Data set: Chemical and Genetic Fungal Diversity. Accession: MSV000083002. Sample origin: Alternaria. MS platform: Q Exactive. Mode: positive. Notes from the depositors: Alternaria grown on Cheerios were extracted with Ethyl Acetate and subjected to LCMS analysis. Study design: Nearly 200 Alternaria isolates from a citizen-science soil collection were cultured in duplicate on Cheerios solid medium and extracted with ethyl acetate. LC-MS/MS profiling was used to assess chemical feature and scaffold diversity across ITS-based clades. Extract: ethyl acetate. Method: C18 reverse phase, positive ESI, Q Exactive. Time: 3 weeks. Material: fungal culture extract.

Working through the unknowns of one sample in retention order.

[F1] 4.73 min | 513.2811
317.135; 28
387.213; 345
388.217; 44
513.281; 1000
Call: Ion C28H42NaO7+, likely [M+Na]+ of C28H42O7; structure open.
Assigned peaks: 513.281 = C28H42NaO7+ (precursor); 387.213 = C21H32NaO5+ (loss of C7H10O2); 317.135 = C16H22NaO5+ (loss of C12H20O2)

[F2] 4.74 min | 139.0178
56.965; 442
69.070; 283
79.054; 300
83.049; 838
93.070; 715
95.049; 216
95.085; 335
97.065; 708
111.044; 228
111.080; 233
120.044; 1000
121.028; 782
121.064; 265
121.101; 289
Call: Reads as calcium adduct ion (CaC4H7N2O+). This scan alone may not settle the call.

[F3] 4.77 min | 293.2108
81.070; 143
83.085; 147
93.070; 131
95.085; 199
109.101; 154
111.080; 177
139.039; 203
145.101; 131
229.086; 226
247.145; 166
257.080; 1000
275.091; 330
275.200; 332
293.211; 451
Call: The ion is C18H29O3+.
Assigned peaks: 293.211 = C18H29O3+ (precursor); 275.200 = C18H27O2+ (loss of H2O); 145.101 = C11H13+ (loss of C7H16O3); 139.039 = C7H7O3+ (loss of C11H22); 111.080 = C7H11O+ (loss of C11H18O2); 109.101 = C8H13+ (loss of C10H16O3); 95.085 = C7H11+ (loss of C11H18O3); 93.070 = C7H9+; 83.085 = C6H11+; 81.070 = C6H9+

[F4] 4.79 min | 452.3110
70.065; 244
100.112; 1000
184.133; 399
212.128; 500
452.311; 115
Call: Ion C24H42N3O5+, likely [M+H]+ of C24H41N3O5; structure open.
Assigned peaks: 452.311 = C24H42N3O5+ (precursor); 212.128 = C11H18NO3+; 184.133 = C10H18NO2+; 100.112 = C6H14N+; 70.065 = C4H8N+

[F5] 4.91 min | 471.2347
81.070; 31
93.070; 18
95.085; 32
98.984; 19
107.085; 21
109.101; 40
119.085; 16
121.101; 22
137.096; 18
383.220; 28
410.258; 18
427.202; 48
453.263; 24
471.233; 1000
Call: Ion C25H36NaO7+, likely [M+Na]+ of C25H36O7; structure open.
Chance of each structure for C25H36O7 [M+Na]+: 0.06 Hericinoid A, CC(C)C12CCC3(C)CCC4(C)C5OC6OCC7(O)C(O)C(=CCC4C31O2)C5C6(O)C7O; 0.04 CC(C)C1=C2C3CCC4C5OC6(O)COC7OC(C4C7(O)C6(O)O5)C3(C)CCC2(C)CC1; 0.90 other
Assigned peaks: 471.233 = C25H36NaO7+ (precursor); 137.096 = C9H13O+; 119.085 = C9H11+; 109.101 = C8H13+; 107.085 = C8H11+; 95.085 = C7H11+; 93.070 = C7H9+; 81.070 = C6H9+

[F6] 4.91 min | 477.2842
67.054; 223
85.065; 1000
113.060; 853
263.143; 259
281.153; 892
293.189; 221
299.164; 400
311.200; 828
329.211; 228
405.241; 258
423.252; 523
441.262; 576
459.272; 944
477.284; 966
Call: Ion C27H41O7+, likely [M+H]+ of C27H40O7; structure open.
Assigned peaks: 477.284 = C27H41O7+ (precursor); 459.272 = C27H39O6+ (loss of H2O); 441.262 = C27H37O5+ (loss of 2 H2O); 423.252 = C27H35O4+ (loss of 3 H2O); 405.241 = C27H33O3+ (loss of H8O4); 329.211 = C21H29O3+ (loss of C6H12O4); 311.200 = C21H27O2+ (loss of C6H14O5); 299.164 = C19H23O3+ (loss of C8H18O4); 113.060 = C6H9O2+; 85.065 = C5H9O+; 67.054 = C5H7+

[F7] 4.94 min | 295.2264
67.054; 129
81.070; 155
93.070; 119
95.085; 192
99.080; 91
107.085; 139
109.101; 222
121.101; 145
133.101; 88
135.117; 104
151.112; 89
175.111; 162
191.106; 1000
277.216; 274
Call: The ion is C18H31O3+.
Assigned peaks: 277.216 = C18H29O2+ (loss of H2O); 151.112 = C10H15O+ (loss of C8H16O2); 135.117 = C10H15+ (loss of C8H16O3); 133.101 = C10H13+ (loss of C8H18O3); 109.101 = C8H13+ (loss of C10H18O3); 107.085 = C8H11+ (loss of C10H20O3); 99.080 = C6H11O+ (loss of C12H20O2); 95.085 = C7H11+; 93.070 = C7H9+; 81.070 = C6H9+; 67.054 = C5H7+

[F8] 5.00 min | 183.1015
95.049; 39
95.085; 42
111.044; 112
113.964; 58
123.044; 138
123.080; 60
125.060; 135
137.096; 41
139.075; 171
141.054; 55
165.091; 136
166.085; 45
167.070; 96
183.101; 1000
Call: Ion C10H15O3+, likely [M+H]+ of C10H14O3; structure open.
Assigned peaks: 183.101 = C10H15O3+ (precursor); 167.070 = C9H11O3+ (loss of CH4); 165.091 = C10H13O2+ (loss of H2O); 141.054 = C7H9O3+ (loss of C3H6); 139.075 = C8H11O2+ (loss of C2H4O); 137.096 = C9H13O+ (loss of CH2O2); 125.060 = C7H9O2+ (loss of C3H6O); 123.080 = C8H11O+ (loss of C2H4O2); 123.044 = C7H7O2+ (loss of C3H8O); 111.044 = C6H7O2+ (loss of C4H8O); 95.085 = C7H11+ (loss of C3H4O3); 95.049 = C6H7O+ (loss of C4H8O2)

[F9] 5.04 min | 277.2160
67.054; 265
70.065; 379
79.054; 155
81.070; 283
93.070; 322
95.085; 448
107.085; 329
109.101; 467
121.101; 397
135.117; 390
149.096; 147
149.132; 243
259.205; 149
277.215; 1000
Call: Losses from the precursor: H2O to 259.205. Low-mass fragments fit 149.132 C11H17+, 149.096 C10H13O+, 135.117 C10H15+, 109.101 C8H13+, 107.085 C8H11+, 95.085 C7H11+, 93.070 C7H9+, 81.070 C6H9+, 79.054 C6H7+, 70.065 C4H8N+, 67.054 C5H7+. Often a marker: 70.065 (proline immonium); isomers are possible. No confident formula. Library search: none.

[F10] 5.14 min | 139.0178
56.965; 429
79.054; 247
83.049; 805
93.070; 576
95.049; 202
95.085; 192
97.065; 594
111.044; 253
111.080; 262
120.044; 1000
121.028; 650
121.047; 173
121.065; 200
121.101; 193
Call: Reads as calcium adduct ion (CaC4H7N2O+). This scan alone may not settle the call.

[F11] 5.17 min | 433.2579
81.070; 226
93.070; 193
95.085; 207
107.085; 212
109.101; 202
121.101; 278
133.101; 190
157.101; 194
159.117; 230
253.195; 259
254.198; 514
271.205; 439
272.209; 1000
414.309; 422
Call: Best ion formula, uncertain: C25H37O6+. May be an in-source fragment.
Assigned peaks: 271.205 = C19H27O+ (loss of C6H10O5); 253.195 = C19H25+ (loss of C6H12O6); 159.117 = C12H15+; 157.101 = C12H13+; 133.101 = C10H13+; 109.101 = C8H13+; 107.085 = C8H11+; 95.085 = C7H11+; 93.070 = C7H9+; 81.070 = C6H9+

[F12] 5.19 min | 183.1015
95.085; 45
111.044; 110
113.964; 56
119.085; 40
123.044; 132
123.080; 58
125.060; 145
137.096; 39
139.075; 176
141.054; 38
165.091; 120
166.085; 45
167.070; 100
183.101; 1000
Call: Ion C10H15O3+, likely [M+H]+ of C10H14O3; structure open.
Assigned peaks: 183.101 = C10H15O3+ (precursor); 167.070 = C9H11O3+ (loss of CH4); 165.091 = C10H13O2+ (loss of H2O); 141.054 = C7H9O3+ (loss of C3H6); 139.075 = C8H11O2+ (loss of C2H4O); 137.096 = C9H13O+ (loss of CH2O2); 125.060 = C7H9O2+ (loss of C3H6O); 123.080 = C8H11O+ (loss of C2H4O2); 123.044 = C7H7O2+ (loss of C3H8O); 119.085 = C9H11+ (loss of CH2O2 + H2O); 111.044 = C6H7O2+ (loss of C4H8O); 95.085 = C7H11+ (loss of C3H4O3)

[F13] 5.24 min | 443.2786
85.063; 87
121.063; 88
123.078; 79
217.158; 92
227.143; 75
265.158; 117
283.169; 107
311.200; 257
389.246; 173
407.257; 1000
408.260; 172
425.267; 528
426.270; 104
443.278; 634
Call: Ion C27H39O5+, likely [M+H]+ of C27H38O5; structure open.
Chance of each structure for C27H38O5 [M+H]+: 0.14 CC1CCC2(OC1)OC1CC3C4CC=C5CC(=O)CCC5(C)C4CC(=O)C3(C)C1(O)C2C; 0.86 other
Assigned peaks: 443.278 = C27H39O5+ (precursor); 425.267 = C27H37O4+ (loss of H2O); 407.257 = C27H35O3+ (loss of 2 H2O); 389.246 = C27H33O2+ (loss of 3 H2O); 311.200 = C21H27O2+ (loss of C6H12O3); 283.169 = C19H23O2+ (loss of C8H16O3); 265.158 = C19H21O+ (loss of C8H18O4); 227.143 = C16H19O+; 217.158 = C15H21O+

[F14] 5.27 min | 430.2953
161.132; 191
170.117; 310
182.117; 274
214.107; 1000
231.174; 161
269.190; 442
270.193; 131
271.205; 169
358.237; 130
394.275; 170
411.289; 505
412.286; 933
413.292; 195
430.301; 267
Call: [M+H]+ of C26H39NO4; best candidate, uncertain: CCC(C)c1c(O)c(C(=O)C2C3C(C)CC(C)CC3C=CC2C2(C)OC2C)c(O)n1C.
Chance of each structure for C26H39NO4 [M+H]+: 0.55 CCC(C)c1c(O)c(C(=O)C2C3C(C)CC(C)CC3C=CC2C2(C)OC2C)c(O)n1C; 0.06 C=C(C(C)O)C1C=CC2CC(C)CC(C)C2C1C(O)=C1C(=O)C(C(C)CC)N(C)C1=O; 0.05 CC1=CC2CC(C)CC(C)C2C(C(=O)C2=C(O)C(C(C)C)N(C)C2=O)C1C1(C)OC1C; 0.03 CC(C)CC1C(=O)C(=C(O)C2C3C(C)CC(C)CC3C=CC2C2(C)OC2C)C(=O)N1C; 0.31 other
Assigned peaks: 358.237 = C22H32NO3+ (loss of C4H8O); 271.205 = C19H27O+ (loss of C7H13NO3); 269.190 = C19H25O+ (loss of C7H15NO3); 231.174 = C16H23O+ (loss of C10H17NO3); 214.107 = C10H16NO4+; 182.117 = C10H16NO2+; 170.117 = C9H16NO2+; 161.132 = C12H17+

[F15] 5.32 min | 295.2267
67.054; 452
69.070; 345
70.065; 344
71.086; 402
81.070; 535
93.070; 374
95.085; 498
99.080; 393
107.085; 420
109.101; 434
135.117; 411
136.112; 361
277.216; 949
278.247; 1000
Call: Losses from the precursor: H2O to 277.216. Low-mass fragments fit 135.117 C10H15+, 109.101 C8H13+, 107.085 C8H11+, 99.080 C6H11O+, 95.085 C7H11+, 93.070 C7H9+, 81.070 C6H9+, 71.086 C5H11+, 70.065 C4H8N+, 69.070 C5H9+, 67.054 C5H7+. Often a marker: 70.065 (proline immonium); isomers are possible. No confident formula. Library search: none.

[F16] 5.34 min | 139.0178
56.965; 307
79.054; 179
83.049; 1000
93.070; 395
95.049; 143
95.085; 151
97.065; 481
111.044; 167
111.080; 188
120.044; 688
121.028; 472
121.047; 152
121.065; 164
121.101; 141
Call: Reads as calcium adduct ion (CaC4H7N2O+). This scan alone may not settle the call.

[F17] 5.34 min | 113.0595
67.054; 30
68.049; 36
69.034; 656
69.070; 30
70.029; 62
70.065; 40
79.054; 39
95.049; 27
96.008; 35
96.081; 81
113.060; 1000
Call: [M+H-H2O]+ of C6H10O3; best candidate, uncertain: (Hydroxyethyl)methacrylate, C=C(C)C(=O)OCCO.
Chance of each structure for C6H10O3 [M+H-H2O]+: 0.67 (Hydroxyethyl)methacrylate, C=C(C)C(=O)OCCO; 0.33 other
Assigned peaks: 113.060 = C6H9O2+ (precursor); 95.049 = C6H7O+ (loss of H2O); 69.070 = C5H9+ (loss of CO2); 69.034 = C4H5O+ (loss of C2H4O); 67.054 = C5H7+ (loss of CH2O2)

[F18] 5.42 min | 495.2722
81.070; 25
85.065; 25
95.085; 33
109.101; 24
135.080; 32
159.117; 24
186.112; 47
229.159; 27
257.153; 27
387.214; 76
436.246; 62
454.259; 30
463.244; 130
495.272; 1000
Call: Low-mass fragments fit 159.117 C12H15+, 135.080 C9H11O+, 109.101 C8H13+, 95.085 C7H11+, 85.065 C5H9O+, 81.070 C6H9+. No confident formula. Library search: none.

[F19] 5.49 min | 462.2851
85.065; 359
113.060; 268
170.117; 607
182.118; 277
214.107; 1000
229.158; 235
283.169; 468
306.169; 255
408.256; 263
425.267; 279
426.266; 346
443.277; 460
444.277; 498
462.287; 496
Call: Best ion formula, uncertain: C26H40NO6+.
Assigned peaks: 462.287 = C26H40NO6+ (precursor); 306.169 = C17H24NO4+ (loss of C9H16O2); 283.169 = C19H23O2+ (loss of C7H17NO4); 229.158 = C16H21O+; 214.107 = C10H16NO4+; 182.118 = C10H16NO2+; 170.117 = C9H16NO2+; 113.060 = C6H9O2+; 85.065 = C5H9O+

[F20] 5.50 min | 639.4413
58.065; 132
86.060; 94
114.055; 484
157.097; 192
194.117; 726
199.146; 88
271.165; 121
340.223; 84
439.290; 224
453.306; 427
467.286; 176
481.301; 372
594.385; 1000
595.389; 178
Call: Best ion formula, uncertain: C32H59N6O7+.
Assigned peaks: 594.385 = C30H52N5O7+ (loss of C2H7N); 481.301 = C24H41N4O6+ (loss of C8H18N2O); 467.286 = C23H39N4O6+ (loss of C9H20N2O); 453.306 = C23H41N4O5+ (loss of C9H18N2O2); 439.290 = C22H39N4O5+; 340.223 = C17H30N3O4+; 194.117 = C11H16NO2+; 157.097 = C7H13N2O2+; 114.055 = C5H8NO2+; 86.060 = C4H8NO+; 58.065 = C3H8N+

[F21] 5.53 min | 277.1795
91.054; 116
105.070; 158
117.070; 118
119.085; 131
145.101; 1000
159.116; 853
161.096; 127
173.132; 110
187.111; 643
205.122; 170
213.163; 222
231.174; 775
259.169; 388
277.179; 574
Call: Losses from the precursor: H2O to 259.169, CH2O2 to 231.174, CH2O2 + H2O to 213.163. Low-mass fragments fit 173.132 C13H17+, 159.116 C12H15+, 145.101 C11H13+, 119.085 C9H11+, 117.070 C9H9+, 105.070 C8H9+, 91.054 C7H7+. No confident formula. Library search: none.

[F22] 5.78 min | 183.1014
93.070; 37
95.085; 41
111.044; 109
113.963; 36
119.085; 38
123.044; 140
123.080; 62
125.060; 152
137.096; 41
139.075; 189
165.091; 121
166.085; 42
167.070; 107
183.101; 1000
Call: Ion C10H15O3+, likely [M+H]+ of C10H14O3; structure open.
Assigned peaks: 183.101 = C10H15O3+ (precursor); 167.070 = C9H11O3+ (loss of CH4); 165.091 = C10H13O2+ (loss of H2O); 139.075 = C8H11O2+ (loss of C2H4O); 137.096 = C9H13O+ (loss of CH2O2); 125.060 = C7H9O2+ (loss of C3H6O); 123.080 = C8H11O+ (loss of C2H4O2); 123.044 = C7H7O2+ (loss of C3H8O); 119.085 = C9H11+ (loss of CH2O2 + H2O); 111.044 = C6H7O2+ (loss of C4H8O); 95.085 = C7H11+ (loss of C3H4O3); 93.070 = C7H9+ (loss of C3H6O3)

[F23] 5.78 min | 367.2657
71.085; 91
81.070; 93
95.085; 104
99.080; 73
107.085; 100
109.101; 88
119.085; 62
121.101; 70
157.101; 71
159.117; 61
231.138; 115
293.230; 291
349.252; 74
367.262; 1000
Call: Low-mass fragments fit 159.117 C12H15+, 157.101 C12H13+, 119.085 C9H11+, 109.101 C8H13+, 107.085 C8H11+, 99.080 C6H11O+, 95.085 C7H11+, 81.070 C6H9+, 71.085 C5H11+. No confident formula. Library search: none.

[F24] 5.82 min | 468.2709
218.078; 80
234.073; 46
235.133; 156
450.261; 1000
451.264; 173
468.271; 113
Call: Ion C26H39NNaO5+, likely [M+Na]+ of C26H39NO5; structure open.
Assigned peaks: 468.271 = C26H39NNaO5+ (precursor); 450.261 = C26H37NNaO4+ (loss of H2O); 235.133 = C14H19O3+; 234.073 = C10H13NNaO4+; 218.078 = C10H13NNaO3+

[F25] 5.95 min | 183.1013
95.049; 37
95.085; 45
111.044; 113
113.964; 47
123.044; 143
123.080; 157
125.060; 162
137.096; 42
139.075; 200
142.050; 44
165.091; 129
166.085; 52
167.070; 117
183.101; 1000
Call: Ion C10H15O3+, likely [M+H]+ of C10H14O3; structure open.
Assigned peaks: 183.101 = C10H15O3+ (precursor); 167.070 = C9H11O3+ (loss of CH4); 165.091 = C10H13O2+ (loss of H2O); 139.075 = C8H11O2+ (loss of C2H4O); 137.096 = C9H13O+ (loss of CH2O2); 125.060 = C7H9O2+ (loss of C3H6O); 123.080 = C8H11O+ (loss of C2H4O2); 123.044 = C7H7O2+ (loss of C3H8O); 111.044 = C6H7O2+ (loss of C4H8O); 95.085 = C7H11+ (loss of C3H4O3); 95.049 = C6H7O+ (loss of C4H8O2)

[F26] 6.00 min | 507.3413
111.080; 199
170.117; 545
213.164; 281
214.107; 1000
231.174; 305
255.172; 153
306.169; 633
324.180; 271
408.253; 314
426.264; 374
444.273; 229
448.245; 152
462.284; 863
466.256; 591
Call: Losses from the precursor: C2H7N to 462.284. Low-mass fragments fit 170.117 C9H16NO2+, 111.080 C7H11O+. Tentative formulas, best first: C28H47N2O6+ 0.33. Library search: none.

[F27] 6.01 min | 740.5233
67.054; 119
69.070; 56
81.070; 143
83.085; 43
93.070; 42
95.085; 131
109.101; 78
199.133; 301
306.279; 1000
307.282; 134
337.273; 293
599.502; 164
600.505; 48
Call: Ion C41H75NO8P+, likely [M+H]+ of C41H74NO8P; structure open.
Chance of each structure for C41H74NO8P [M+H]+: 0.30 LNAPE 18:2/N-18:2, CCCCCC=CCC=CCCCCCCCC(=O)NCCOP(=O)(O)OCC(O)COC(=O)CCCCCCCC=CCC=CCCCCC; 0.70 other
Assigned peaks: 599.502 = C39H67O4+ (loss of C2H8NO4P); 337.273 = C21H37O3+; 306.279 = C20H36NO+; 199.133 = C11H19O3+; 109.101 = C8H13+; 95.085 = C7H11+; 93.070 = C7H9+; 83.085 = C6H11+; 81.070 = C6H9+; 69.070 = C5H9+; 67.054 = C5H7+

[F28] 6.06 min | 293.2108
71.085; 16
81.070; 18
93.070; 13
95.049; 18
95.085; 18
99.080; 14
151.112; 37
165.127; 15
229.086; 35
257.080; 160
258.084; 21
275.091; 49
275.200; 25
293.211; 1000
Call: The ion is C18H29O3+.

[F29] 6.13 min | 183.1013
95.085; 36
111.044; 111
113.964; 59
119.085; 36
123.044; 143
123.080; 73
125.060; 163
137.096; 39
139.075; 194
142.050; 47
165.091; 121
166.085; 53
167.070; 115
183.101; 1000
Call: Ion C10H15O3+, likely [M+H]+ of C10H14O3; structure open.
Assigned peaks: 183.101 = C10H15O3+ (precursor); 167.070 = C9H11O3+ (loss of CH4); 165.091 = C10H13O2+ (loss of H2O); 139.075 = C8H11O2+ (loss of C2H4O); 137.096 = C9H13O+ (loss of CH2O2); 125.060 = C7H9O2+ (loss of C3H6O); 123.080 = C8H11O+ (loss of C2H4O2); 123.044 = C7H7O2+ (loss of C3H8O); 119.085 = C9H11+ (loss of CH2O2 + H2O); 111.044 = C6H7O2+ (loss of C4H8O); 95.085 = C7H11+ (loss of C3H4O3)
